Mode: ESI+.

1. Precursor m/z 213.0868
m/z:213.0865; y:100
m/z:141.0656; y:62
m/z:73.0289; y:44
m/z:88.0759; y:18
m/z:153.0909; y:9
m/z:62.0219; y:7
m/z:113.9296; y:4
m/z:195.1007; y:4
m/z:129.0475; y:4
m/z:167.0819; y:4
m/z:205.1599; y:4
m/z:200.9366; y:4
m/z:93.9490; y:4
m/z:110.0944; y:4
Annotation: No annotation. The spectrum may be mixed. Retention 1501 s. CE 30.

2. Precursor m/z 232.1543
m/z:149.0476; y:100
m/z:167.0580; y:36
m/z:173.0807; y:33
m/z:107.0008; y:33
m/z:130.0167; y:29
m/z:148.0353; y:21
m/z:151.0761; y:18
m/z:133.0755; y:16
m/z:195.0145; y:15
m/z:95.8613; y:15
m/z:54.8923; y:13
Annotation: Mass differences fit C3H9N to 173.0807. The spectrum may be mixed. Retention 1503 s. CE 30.

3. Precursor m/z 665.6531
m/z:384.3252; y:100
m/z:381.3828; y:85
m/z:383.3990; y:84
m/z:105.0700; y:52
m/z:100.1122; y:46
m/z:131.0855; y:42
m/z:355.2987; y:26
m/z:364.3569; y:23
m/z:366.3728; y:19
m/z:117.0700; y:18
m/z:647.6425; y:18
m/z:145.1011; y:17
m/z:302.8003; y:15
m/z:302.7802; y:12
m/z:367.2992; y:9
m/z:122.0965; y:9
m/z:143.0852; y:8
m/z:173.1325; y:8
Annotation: Ion C42H85N2O3+, likely [M+H]+ of C42H84N2O3; structure open. The spectrum may be mixed. Retention 1496 s. CE 30.

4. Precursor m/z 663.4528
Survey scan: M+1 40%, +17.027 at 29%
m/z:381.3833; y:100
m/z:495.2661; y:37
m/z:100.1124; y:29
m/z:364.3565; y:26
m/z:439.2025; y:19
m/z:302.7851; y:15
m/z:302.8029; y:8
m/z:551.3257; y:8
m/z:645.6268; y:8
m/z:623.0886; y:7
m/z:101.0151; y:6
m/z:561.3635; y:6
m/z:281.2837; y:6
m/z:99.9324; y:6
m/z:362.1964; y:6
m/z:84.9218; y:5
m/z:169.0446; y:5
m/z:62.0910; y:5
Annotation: Ion C42H64O4P+, likely [M+H]+ of C42H63O4P; structure open. Retention 1499 s. CE 30.

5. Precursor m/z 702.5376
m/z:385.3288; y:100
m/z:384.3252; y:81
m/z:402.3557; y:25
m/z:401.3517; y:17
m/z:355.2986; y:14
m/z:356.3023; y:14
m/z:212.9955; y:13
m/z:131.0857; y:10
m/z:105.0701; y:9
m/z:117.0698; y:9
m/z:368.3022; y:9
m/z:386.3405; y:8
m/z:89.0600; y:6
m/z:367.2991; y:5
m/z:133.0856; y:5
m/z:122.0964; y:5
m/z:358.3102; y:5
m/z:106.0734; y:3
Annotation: No confident match or formula. The spectrum may be mixed. Retention 1492 s. CE 30.

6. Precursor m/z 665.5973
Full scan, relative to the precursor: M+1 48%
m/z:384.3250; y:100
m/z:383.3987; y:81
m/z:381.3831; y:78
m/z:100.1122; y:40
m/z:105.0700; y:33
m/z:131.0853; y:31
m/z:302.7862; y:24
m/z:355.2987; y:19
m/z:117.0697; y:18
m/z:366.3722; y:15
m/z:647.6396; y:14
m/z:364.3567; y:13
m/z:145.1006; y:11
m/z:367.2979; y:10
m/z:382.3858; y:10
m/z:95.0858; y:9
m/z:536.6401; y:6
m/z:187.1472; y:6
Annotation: Not annotated. Retention 1497 s. CE 30.

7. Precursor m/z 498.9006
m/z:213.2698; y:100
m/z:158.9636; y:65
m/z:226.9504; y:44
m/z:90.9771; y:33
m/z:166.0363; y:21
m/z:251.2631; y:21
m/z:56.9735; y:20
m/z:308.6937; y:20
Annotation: Likely inorganic or metal-containing ion. Estimated probability 0.65. Retention 1501 s. CE 30.

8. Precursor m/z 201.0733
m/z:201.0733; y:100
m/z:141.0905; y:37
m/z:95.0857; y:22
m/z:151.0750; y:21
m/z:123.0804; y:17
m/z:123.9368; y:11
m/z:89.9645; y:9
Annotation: Not annotated. The spectrum may be mixed. Retention 1503 s. CE 30.

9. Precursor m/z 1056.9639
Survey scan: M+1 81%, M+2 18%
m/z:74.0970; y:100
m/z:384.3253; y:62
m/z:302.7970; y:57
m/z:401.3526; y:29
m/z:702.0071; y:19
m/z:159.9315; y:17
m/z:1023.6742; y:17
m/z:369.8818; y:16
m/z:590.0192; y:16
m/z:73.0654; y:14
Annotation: No annotation. Retention 1498 s. CE 30.

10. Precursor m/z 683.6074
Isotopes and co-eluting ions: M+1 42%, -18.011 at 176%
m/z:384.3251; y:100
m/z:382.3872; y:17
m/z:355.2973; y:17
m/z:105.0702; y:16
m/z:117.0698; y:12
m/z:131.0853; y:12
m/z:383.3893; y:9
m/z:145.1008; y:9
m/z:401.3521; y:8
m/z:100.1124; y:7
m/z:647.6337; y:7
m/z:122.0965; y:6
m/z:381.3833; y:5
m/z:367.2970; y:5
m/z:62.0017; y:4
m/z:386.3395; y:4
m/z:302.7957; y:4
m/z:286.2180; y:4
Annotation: No confident match or formula. Retention 1494 s. CE 30.

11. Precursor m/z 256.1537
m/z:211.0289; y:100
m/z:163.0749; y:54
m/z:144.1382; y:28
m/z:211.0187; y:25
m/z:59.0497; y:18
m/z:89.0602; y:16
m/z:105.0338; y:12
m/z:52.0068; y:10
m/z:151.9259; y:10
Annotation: Composition C13H22NO4+; not identified further. This ion alone may not settle the call. The spectrum may be mixed. Retention 1495 s. CE 30.

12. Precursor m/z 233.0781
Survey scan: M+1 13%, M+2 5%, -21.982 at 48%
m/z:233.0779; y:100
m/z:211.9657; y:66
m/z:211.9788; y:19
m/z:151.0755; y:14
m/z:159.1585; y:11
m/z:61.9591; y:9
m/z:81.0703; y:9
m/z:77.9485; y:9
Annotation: Composition C11H14NaO4+; not identified further. This ion alone may not settle the call. Retention 1494 s. CE 30.

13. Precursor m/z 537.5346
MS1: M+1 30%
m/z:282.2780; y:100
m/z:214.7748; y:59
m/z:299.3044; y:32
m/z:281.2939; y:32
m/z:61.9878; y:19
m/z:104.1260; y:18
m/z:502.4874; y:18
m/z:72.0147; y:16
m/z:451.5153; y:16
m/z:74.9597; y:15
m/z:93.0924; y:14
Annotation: Ion formula probably C34H69N2O2+. Retention 1499 s. CE 30.

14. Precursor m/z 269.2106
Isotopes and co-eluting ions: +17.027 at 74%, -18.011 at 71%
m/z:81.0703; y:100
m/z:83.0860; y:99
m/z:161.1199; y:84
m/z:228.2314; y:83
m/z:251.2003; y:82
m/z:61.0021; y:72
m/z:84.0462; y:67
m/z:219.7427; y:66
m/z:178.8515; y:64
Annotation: Ion formula probably C16H29O3+. Retention 1496 s. CE 30.

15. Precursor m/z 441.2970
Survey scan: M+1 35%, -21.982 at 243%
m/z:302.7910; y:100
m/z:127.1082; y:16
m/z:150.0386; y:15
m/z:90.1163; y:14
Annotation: Ion formula probably C26H42NaO4+. This ion alone may not settle the call. Much of the strong signal is not assigned to this ion. Retention 1501 s. CE 30.

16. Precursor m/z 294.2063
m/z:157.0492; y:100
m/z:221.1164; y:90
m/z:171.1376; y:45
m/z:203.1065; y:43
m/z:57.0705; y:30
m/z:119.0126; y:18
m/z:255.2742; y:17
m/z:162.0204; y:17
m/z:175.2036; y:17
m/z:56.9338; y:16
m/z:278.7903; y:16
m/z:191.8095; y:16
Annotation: Ion formula probably C17H28NO3+. Much of the strong signal is not assigned to this ion. The spectrum may be mixed. Retention 1492 s. CE 30.

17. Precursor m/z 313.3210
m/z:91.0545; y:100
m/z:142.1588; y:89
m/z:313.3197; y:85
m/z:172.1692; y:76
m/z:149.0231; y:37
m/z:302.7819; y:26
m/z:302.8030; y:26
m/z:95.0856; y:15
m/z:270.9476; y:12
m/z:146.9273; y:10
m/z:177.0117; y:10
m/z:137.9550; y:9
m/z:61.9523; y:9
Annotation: Not annotated. The spectrum may be mixed. Retention 1493 s. CE 30.

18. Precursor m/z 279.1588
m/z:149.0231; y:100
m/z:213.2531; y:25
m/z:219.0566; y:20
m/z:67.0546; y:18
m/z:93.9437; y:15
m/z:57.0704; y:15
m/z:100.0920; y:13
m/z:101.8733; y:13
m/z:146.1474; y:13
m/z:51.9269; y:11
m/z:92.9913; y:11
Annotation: [M+H]+ of C16H22O4; a weak lead is Dibutyl phthalate, CCCCOC(=O)c1ccccc1C(=O)OCCCC or something close to it. Class: Benzene and substituted derivatives. Estimated probability 0.63. The spectrum may be mixed. Retention 1498 s. CE 30.
Fragment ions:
- 149.0231: C8H5O3+
- 67.0546: C5H7+
- 57.0704: C4H9+
Chance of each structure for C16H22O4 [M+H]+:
- Dibutyl phthalate, CCCCOC(=O)c1ccccc1C(=O)OCCCC, p=47%
- Diisobutyl phthalate, CC(C)COC(=O)c1ccccc1C(=O)OCC(C)C, p=5%
- not listed, p=48%

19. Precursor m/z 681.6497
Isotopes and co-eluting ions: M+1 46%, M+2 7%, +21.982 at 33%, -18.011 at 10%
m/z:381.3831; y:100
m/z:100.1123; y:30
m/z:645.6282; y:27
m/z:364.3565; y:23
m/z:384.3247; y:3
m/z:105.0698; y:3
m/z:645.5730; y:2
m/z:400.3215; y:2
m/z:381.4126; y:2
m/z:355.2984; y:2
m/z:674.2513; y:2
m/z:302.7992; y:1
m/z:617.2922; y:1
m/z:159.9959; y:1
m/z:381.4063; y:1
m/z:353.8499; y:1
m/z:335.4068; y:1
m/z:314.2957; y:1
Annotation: Composition C42H85N2O4+; not identified further. Retention 1497 s. CE 30.

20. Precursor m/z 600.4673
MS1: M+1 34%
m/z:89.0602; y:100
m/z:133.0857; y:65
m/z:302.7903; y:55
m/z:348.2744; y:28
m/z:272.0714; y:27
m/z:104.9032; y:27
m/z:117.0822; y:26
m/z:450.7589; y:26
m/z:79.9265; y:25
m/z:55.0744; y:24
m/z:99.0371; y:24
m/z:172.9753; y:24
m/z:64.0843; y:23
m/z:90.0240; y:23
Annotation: Polidocanol, CCCCCCCCCCCCOCCOCCOCCOCCOCCOCCOCCOCCOCCO or a close isomer (C30H62O10, [M+NH4]+). Much of the strong signal is not assigned to this ion. Retention 1497 s. CE 30.

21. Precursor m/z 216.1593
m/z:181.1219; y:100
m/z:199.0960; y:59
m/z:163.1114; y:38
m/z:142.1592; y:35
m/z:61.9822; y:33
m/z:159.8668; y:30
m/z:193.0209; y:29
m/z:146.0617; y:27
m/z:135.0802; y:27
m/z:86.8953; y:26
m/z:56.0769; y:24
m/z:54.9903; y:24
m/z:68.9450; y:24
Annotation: Ion formula probably C11H22NO3+. The spectrum may be mixed. Retention 1500 s. CE 30.

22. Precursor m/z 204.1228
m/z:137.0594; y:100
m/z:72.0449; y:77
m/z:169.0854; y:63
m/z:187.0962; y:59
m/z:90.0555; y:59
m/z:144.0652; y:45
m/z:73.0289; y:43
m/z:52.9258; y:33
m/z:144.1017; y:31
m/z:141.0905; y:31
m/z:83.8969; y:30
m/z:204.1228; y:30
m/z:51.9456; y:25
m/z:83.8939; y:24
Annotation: Ion formula probably C9H18NO4+. Estimated probability 0.78. The spectrum may be mixed. Retention 1494 s. CE 30.
Fragment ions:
- 204.1228: C9H18NO4+ precursor
- 187.0962: C9H15O4+ (NH3 lost)
- 169.0854: C9H13O3+ (H2O + NH3 lost)
- 144.1017: C7H14NO2+ (C2H4O2 lost)
- 144.0652: C6H10NO3+ (C3H8O lost)
- 141.0905: C8H13O2+ (CH5NO2 lost)
- 137.0594: C8H9O2+ (CH9NO2 lost)
- 90.0555: C3H8NO2+
- 73.0289: C3H5O2+
- 72.0449: C3H6NO+

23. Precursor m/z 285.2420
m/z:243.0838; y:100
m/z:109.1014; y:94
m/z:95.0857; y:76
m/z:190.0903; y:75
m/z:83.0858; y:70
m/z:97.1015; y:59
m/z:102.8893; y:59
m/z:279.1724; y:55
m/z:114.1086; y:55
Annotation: Ion formula probably C17H33O3+. The spectrum may be mixed. Retention 1497 s. CE 30.

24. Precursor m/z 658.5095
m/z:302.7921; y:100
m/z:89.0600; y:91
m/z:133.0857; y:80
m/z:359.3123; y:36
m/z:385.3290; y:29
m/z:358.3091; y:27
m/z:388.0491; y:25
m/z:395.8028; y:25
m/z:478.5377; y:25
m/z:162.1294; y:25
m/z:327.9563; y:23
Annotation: Ion formula probably C33H72NO11+. Much of the strong signal is not assigned to this ion. The spectrum may be mixed. Retention 1498 s. CE 30.

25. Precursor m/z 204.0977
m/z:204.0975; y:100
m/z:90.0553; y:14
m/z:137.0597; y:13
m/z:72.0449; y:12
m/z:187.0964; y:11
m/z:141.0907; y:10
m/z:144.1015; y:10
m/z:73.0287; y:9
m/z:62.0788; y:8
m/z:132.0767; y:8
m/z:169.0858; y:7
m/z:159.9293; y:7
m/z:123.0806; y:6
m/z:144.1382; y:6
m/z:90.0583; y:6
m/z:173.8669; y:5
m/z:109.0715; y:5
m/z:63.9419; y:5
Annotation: Ion formula probably C7H14N3O4+. This spectrum alone may not be enough to confirm it. The spectrum may be mixed. Retention 1500 s. CE 30.

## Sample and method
Acquired on: Thermo Q Exactive HF-X Orbitrap
Preparation in this study: Cells treated 24 h, MTBE/methanol lipid extraction with SPLASH LIPIDOMIX internal standard; reversed phase C30 LC, Q Exactive HF-X, polarity switching, MS 200-1400 m/z.
Sample: method: data-dependent MS2, positive mode; run type: pooled QC; chromatography: Reversed phase; Thermo Accucore C30 (150 x 2.1mm,2.6um); material: Hep3B Cells
Project: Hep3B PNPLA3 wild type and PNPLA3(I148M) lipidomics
